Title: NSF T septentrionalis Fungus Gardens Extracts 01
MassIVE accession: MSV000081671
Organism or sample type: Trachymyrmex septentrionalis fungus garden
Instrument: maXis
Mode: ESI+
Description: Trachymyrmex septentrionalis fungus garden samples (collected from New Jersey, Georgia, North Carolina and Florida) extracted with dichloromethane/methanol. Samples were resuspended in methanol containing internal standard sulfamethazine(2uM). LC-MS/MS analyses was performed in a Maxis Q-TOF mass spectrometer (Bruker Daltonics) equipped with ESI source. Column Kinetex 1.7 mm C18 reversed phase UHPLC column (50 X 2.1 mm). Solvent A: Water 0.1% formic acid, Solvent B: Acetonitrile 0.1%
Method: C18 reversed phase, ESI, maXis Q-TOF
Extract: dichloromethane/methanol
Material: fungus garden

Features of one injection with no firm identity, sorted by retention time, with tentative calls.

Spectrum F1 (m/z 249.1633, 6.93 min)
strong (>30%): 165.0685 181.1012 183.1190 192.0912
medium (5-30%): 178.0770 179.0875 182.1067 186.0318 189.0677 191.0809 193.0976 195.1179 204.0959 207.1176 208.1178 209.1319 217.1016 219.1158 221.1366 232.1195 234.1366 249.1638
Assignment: Mass differences fit C5H8 to 181.1012. Best ion formula, uncertain: C19H21+. Much of the strong signal is not assigned to this ion.

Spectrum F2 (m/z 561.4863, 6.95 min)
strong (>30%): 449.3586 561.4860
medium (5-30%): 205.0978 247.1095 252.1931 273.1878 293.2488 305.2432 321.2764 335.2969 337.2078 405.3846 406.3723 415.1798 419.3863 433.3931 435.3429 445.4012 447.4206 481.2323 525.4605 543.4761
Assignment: Mass differences fit H2O to 543.4761. Best ion formula, uncertain: C36H65O4+. A better scan would help confirm this.

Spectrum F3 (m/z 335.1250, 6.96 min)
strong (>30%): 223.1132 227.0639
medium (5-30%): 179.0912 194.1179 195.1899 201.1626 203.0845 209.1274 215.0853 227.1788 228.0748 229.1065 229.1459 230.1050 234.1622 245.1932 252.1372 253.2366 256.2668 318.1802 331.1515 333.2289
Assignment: Best ion formula, uncertain: C19H20NaO4+. Possibly formed in the source. Much of the strong signal is not assigned to this ion.

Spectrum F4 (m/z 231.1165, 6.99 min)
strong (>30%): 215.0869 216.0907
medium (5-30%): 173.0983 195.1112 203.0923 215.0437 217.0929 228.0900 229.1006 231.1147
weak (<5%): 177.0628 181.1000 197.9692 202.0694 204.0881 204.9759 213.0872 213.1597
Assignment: Best ion formula, uncertain: C18H15+. This spectrum alone may not be enough to confirm it. Much of the strong signal is not assigned to this ion.

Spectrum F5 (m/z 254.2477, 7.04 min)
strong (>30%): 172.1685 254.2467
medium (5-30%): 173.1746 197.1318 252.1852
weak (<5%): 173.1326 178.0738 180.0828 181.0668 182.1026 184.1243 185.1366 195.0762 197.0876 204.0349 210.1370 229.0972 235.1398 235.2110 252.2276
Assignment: Ion formula C16H32NO+; adduct and structure open. A better scan would help confirm this.
Ranked candidates for C16H31NO [M+H]+: N-cyclohexyldecanamide, CCCCCCCCCC(=O)NC1CCCCC1 (8%); N-(3-methylcyclopentyl)decanamide, CCCCCCCCCC(=O)NC1CCC(C)C1 (3%); something else (89%)

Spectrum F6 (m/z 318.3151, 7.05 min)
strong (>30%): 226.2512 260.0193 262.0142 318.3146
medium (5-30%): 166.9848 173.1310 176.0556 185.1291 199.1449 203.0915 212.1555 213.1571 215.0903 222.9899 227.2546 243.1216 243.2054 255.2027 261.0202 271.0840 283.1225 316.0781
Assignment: Best ion formula, uncertain: C22H40N+. Much of the strong signal is not assigned to this ion.

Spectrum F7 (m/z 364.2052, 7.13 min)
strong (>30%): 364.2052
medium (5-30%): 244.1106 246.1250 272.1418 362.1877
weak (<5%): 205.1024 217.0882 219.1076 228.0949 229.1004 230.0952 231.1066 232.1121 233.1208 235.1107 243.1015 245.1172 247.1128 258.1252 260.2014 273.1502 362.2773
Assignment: Best ion formula, uncertain: C27H26N+. A better scan would help confirm this.

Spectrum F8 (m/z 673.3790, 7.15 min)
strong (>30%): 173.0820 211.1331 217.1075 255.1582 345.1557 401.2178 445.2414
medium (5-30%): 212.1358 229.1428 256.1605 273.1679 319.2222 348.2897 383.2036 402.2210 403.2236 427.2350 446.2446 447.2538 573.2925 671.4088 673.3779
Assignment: Best ion formula, uncertain: C34H57O13+. Another ion of the same compound would help confirm this.

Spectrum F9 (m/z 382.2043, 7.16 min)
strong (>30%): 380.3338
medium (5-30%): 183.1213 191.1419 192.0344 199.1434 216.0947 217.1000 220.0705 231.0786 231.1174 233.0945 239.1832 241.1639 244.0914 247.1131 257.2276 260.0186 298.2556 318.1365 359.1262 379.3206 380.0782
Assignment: Best ion formula, uncertain: C20H32NO4S+. A better scan would help confirm this.

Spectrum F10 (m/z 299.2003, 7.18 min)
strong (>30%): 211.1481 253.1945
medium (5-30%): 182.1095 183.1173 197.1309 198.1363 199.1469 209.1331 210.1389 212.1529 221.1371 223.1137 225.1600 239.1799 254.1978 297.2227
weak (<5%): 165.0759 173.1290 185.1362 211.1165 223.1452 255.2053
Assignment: Mass differences fit CH2O2 to 253.1945. Ion formula C20H27O2+; adduct and structure open. A better scan would help confirm this.
Ranked candidates: CC(C)c1ccc2c(c1)C(O)CC1C(C)(C(=O)O)CCCC21C as [M+H-H2O]+ (7%); CC(C)c1ccc2c(c1)C=CC1C(C)(C(=O)O)CCCC21C as [M+H]+ (3%); something else (90%)

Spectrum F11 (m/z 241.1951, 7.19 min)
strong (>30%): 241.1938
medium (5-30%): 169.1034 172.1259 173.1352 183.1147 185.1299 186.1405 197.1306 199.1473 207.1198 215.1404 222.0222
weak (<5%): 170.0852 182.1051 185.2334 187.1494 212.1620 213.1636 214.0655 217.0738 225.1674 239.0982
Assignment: Mass differences fit C2H4 to 213.1636, C3H6 to 199.1473. Ion formula C18H25+; adduct and structure open. A better scan would help confirm this.

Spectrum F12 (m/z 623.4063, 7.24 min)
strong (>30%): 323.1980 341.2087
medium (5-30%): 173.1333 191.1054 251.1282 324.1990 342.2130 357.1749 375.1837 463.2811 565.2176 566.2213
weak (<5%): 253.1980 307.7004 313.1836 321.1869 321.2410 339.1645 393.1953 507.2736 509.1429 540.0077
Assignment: Ion formula C40H56NaO4+; adduct and structure open. A better scan would help confirm this.

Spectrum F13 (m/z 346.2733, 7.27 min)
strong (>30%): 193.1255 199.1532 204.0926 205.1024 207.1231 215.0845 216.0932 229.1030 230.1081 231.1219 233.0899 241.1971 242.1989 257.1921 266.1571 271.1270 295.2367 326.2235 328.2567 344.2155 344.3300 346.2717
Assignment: Best ion formula, uncertain: C22H36NO2+. Much of the strong signal is not assigned to this ion.

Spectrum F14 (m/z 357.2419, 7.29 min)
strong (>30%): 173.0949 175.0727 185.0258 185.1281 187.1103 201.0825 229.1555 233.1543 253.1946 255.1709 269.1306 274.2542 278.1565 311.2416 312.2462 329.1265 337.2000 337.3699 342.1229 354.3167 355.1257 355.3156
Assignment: Ion formula C23H33O3+; adduct and structure open. Much of the strong signal is not assigned to this ion.

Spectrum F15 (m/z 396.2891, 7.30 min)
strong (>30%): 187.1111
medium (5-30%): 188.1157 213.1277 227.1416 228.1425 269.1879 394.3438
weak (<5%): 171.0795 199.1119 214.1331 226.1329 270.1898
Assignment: Best ion formula, uncertain: C26H38NO2+. A better scan would help confirm this.

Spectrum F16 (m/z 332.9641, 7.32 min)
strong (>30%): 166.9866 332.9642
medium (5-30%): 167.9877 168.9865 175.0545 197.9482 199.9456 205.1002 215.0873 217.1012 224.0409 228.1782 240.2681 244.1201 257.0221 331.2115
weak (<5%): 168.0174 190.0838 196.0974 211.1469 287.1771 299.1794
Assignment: Likely inorganic or metal-containing ion. A better scan would help confirm this.

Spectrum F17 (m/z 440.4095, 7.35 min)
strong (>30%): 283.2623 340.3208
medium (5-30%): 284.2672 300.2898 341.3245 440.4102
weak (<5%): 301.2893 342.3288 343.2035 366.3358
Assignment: Ion C27H54NO3+, likely [M+H]+ of C27H53NO3; structure open.
Ranked candidates for C27H53NO3 [M+H]+: CCCCCCCCCCCCCCCC(=O)OCCN1C(C)(C)CC(O)CC1(C)C (in silico) (20%); something else (80%)

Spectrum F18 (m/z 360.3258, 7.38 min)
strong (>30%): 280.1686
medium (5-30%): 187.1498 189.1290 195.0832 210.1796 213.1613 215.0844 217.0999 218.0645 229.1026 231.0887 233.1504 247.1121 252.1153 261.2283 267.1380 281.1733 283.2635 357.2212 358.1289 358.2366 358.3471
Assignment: Best ion formula, uncertain: C24H42NO+. A better scan would help confirm this. Much of the strong signal is not assigned to this ion.

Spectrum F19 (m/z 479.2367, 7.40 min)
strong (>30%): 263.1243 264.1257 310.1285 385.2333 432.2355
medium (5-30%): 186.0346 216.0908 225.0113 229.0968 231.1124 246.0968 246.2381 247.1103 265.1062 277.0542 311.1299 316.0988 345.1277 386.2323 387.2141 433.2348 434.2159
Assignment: Best ion formula, uncertain: C22H36N2NaO8+.

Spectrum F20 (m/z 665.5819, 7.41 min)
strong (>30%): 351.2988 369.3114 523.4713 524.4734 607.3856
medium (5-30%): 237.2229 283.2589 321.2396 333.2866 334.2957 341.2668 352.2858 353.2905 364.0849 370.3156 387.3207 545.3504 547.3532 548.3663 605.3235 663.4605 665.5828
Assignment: Best ion formula, uncertain: C40H77N2O5+.

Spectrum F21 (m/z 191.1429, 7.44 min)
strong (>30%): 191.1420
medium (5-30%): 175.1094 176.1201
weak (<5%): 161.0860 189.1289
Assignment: Ion C13H19O+, likely [M+H]+ of C13H18O; structure open.

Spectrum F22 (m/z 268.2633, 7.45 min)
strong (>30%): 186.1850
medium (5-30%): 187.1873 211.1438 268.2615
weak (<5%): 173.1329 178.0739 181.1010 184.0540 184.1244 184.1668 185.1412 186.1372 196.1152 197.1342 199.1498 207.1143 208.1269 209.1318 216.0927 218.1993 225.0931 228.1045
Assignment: Ion C17H34NO+, likely [M+H]+ of C17H33NO; structure open.
